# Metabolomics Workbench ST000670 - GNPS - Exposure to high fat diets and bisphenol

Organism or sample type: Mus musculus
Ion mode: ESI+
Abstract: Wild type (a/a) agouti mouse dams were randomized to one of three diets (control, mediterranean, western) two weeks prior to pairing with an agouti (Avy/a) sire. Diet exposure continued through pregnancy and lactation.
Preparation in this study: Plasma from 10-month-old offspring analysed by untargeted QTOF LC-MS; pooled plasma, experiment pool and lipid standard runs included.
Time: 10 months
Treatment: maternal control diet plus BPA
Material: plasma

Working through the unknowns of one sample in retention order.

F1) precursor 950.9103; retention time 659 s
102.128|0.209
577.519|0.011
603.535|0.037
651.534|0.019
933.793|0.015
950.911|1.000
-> Ion formula probably C60H120NO6+. A better scan would help confirm this. Estimated probability 0.75.

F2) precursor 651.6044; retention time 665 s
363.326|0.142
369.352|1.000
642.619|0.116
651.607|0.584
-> Tentatively the lipid CE 18:1 (C45H78O2, [M+H]+). Estimated probability 0.59.
Peak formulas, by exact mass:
m/z 363.326 C24H43O2+
m/z 369.352 C27H45+
m/z 651.607 C45H79O2+ (precursor)

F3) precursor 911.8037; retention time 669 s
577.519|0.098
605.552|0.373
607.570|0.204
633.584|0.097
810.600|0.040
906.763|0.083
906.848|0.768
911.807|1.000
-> The ion is C57H108NaO6+. Another ion of the same compound would help confirm this.
